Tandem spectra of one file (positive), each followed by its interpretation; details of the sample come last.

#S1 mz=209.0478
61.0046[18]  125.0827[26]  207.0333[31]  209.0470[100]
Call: Reads as siloxane background ion. A better scan would help confirm this. Estimated probability 0.93. Observed at 9 s.

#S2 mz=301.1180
185.0709[12][C11H9N2O+]  211.0865[31][C13H11N2O+ (loss of C3H6O3)]  213.0657[5][C12H9N2O2+ (loss of C4H8O2)]  222.0786[3]  235.0865[6][C15H11N2O+ (loss of CH6O3)]  239.0813[27][C14H11N2O2+ (loss of C2H6O2)]  247.0864[9][C16H11N2O+ (loss of 3 H2O)]  265.0969[7][C16H13N2O2+ (loss of 2 H2O)]  283.1074[100][C16H15N2O3+ (loss of H2O)]  301.1181[4][C16H17N2O4+ precursor]
Call: Tentatively 3,4,5-trihydroxy-1-(9H-pyrido[3,4-b]indol-1-yl)pentan-1-one, O=C(CC(O)C(O)CO)c1nccc2c1[nH]c1ccccc12 (C16H16N2O4, [M+H]+). Class: Harmala alkaloids. Estimated probability 0.64. Observed at 59 s.
Chance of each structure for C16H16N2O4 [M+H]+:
- 3,4,5-trihydroxy-1-(9H-pyrido[3,4-b]indol-1-yl)pentan-1-one, O=C(CC(O)C(O)CO)c1nccc2c1[nH]c1ccccc12 0.64
- 3,4,5-trihydroxy-2-(9H-pyrido[3,4-b]indol-1-yl)pentanal, O=CC(c1nccc2c1[nH]c1ccccc12)C(O)C(O)CO 0.03
- none of these 0.33

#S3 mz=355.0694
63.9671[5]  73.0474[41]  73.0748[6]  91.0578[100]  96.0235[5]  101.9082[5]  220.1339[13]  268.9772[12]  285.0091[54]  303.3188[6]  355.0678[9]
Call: Reads as siloxane background ion. Estimated probability 0.95. Observed at 12 s.

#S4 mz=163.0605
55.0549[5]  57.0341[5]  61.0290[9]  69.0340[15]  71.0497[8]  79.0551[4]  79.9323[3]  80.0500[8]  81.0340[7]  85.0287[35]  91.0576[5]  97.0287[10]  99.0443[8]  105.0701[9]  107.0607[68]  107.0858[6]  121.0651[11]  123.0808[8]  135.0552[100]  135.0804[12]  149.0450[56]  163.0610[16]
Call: Reads as siloxane background ion. Estimated probability 0.95. Observed at 67 s.

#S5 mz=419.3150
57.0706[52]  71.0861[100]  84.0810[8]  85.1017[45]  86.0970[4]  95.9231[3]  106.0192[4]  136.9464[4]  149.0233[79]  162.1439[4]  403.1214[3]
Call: Low-mass fragments fit 149.0233 C8H5O3+, 85.1017 C6H13+, 84.0810 C5H10N+, 71.0861 C5H11+. Observed at 19 s.

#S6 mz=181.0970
55.0547[3][C4H7+]  62.9904[4]  70.0656[8][C4H8N+]  73.0653[3][C4H9O+]  79.0546[3][C6H7+]  81.0335[3][C5H5O+]  84.0447[2][C4H6NO+ (loss of C5H7NO)]  89.0237[5]  90.9032[4]  93.0006[2]  93.0701[3][C7H9+ (loss of C2H4N2O2)]  107.0853[2][C8H11+ (loss of CH2N2O2)]  117.0549[3]  121.1011[2]  125.0609[2][C7H9O2+ (loss of C2H4N2)]  125.0710[17][C6H9N2O+ (loss of C3H4O)]  135.0112[14]  135.0549[2][C7H7N2O+ (loss of C2H6O)]  135.0803[5]  144.9967[3]  153.1023[8][C8H13N2O+ (loss of CO)]  181.0969[100][C9H13N2O2+ precursor]
Call: Ion formula probably C9H13N2O2+. Estimated probability 0.83. Observed at 78 s.

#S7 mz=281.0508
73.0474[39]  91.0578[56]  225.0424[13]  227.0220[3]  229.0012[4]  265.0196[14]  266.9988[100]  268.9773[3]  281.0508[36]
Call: Reads as siloxane background ion. Estimated probability 0.95. Observed at 13 s.

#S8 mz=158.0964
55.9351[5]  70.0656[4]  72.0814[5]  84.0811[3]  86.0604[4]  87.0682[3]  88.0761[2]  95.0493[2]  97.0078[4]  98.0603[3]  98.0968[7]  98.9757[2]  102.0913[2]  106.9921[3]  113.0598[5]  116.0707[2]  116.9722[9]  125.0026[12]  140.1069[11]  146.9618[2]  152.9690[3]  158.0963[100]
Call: Ion formula probably C11H12N+. This spectrum alone may not be enough to confirm it. Observed at 58 s.

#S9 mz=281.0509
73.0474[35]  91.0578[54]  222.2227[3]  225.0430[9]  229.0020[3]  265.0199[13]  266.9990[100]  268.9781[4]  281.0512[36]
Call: Reads as siloxane background ion. Estimated probability 0.95. Observed at 83 s.

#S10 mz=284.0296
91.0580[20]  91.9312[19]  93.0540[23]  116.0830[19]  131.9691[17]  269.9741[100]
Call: Reads as inorganic or metal-containing ion. A better scan would help confirm this. Estimated probability 0.78. Observed at 17 s.

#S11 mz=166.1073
56.0503[10][C3H6N+]  58.0659[8][C3H8N+]  74.0606[11][C3H8NO+ (loss of C3H8O3)]  108.0447[6]  118.0864[93][C5H12NO2+ (loss of CH4O2)]  120.0809[19]  122.0604[5]  122.0812[6][C4H12NO3+ (loss of C2H4O)]  123.0681[7]  128.9869[3]  138.0548[3]  143.0025[5]  148.0391[4]  148.0754[22]  166.1075[100][C6H16NO4+ precursor]
Call: Ion formula probably C6H16NO4+. This spectrum alone may not be enough to confirm it. Estimated probability 0.84. Observed at 76 s.
Chance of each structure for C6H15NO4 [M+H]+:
- 2-hydroxy-N,N-bis(2-hydroxyethyl)ethanamine oxide, [O-][N+](CCO)(CCO)CCO 0.44
- none of these 0.56

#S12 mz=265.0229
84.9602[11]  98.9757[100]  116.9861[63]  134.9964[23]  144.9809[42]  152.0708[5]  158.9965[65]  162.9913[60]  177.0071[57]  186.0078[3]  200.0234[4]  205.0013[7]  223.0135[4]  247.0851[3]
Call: Probably not a sample metabolite as such: calcium adduct ion, CaC7H13O8+. Estimated probability 0.92. Observed at 58 s.

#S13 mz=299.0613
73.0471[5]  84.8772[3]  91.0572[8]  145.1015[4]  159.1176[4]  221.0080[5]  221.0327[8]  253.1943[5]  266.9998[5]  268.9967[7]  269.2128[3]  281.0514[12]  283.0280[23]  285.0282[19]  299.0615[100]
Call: Reads as metal adduct ion. Estimated probability 0.52. Observed at 35 s.

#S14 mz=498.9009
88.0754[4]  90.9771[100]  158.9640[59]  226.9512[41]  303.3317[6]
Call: Probably not a sample metabolite as such: salt cluster ion, C7H3O10F6Na6+. Estimated probability 0.96. Observed at 55 s.

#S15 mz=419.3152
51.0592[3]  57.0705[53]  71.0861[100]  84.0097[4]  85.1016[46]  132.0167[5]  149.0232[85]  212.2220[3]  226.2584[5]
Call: Low-mass fragments fit 149.0232 C8H5O3+, 85.1016 C6H13+, 71.0861 C5H11+. Observed at 80 s.

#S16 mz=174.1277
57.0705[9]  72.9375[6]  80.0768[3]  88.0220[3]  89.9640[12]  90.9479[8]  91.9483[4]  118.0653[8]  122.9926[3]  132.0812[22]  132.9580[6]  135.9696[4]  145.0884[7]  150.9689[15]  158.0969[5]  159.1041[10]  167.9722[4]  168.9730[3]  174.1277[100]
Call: Tentatively 2,2,4-Trimethyl-1,2-dihydroquinoline, CC1=CC(C)(C)Nc2ccccc21 (C12H15N, [M+H]+). Observed at 50 s.

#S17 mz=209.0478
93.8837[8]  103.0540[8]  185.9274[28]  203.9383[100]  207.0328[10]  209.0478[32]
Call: Reads as inorganic or metal-containing ion. Estimated probability 0.80. Observed at 36 s.

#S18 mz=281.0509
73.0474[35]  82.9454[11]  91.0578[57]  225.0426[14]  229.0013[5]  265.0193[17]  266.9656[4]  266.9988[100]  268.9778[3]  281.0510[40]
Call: Reads as siloxane background ion. Estimated probability 0.95. Observed at 55 s.

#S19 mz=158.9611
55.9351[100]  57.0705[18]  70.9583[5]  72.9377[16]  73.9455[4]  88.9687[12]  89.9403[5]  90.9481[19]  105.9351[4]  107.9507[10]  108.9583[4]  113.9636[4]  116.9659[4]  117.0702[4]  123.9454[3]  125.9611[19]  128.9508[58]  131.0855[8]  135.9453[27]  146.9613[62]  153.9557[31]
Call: Reads as inorganic or metal-containing ion. Estimated probability 0.80. Observed at 35 s.

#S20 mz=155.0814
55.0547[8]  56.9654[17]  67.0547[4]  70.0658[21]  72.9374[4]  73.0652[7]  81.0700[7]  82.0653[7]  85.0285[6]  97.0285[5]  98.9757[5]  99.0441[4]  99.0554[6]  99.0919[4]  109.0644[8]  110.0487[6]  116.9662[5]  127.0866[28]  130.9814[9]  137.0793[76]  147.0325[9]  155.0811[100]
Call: Ion C7H11N2O2+, likely [M+H]+ of C7H10N2O2; structure open. Observed at 66 s.

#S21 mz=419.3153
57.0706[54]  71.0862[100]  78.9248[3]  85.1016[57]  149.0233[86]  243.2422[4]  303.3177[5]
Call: Candidate ion formulas, none certain: C26H43O4+ 0.81. If right, neutral C26H42O4, [M+H]+. Assuming C26H43O4+: peaks explained: 149.0233 C8H5O3+, 85.1016 C6H13+, 71.0862 C5H11+, 57.0706 C4H9+. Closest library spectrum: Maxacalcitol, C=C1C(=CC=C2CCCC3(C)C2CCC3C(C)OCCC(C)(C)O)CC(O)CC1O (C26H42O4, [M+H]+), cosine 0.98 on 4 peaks; too weak to name it. Observed at 51 s.

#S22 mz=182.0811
55.0548[10][C4H7+]  55.9351[7]  56.9655[11]  70.0657[8][C4H8N+]  73.0654[16][C4H9O+]  110.0491[9]  116.9662[22]  119.0487[10][C8H7O+ (loss of CH5NO2)]  122.0600[36][C7H8NO+ (loss of C2H4O2)]  123.0378[16]  130.9815[27]  136.0756[89][C8H10NO+ (loss of CH2O2)]  137.0355[19]  144.9973[11]  147.0327[8]  150.0550[18][C8H8NO2+ (loss of CH4O)]  154.0858[8][C8H12NO2+ (loss of CO)]  156.9968[12]  159.0128[84]  164.0703[55][C9H10NO2+ (loss of H2O)]  165.0556[10][C9H9O3+ (loss of NH3)]  182.0811[100][C9H12NO3+ precursor]
Call: Ion C9H12NO3+, likely [M+H]+ of C9H11NO3; structure open. Estimated probability 0.71. Observed at 77 s.

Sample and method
Source: Bacillus subtilis and Botrytis cinerea
Acquired on: Q Exactive HF
Method: native metabolomics, Q Exactive HF
Treatment: co-culture
Dataset: 20220712- Native metabolomics
Accession: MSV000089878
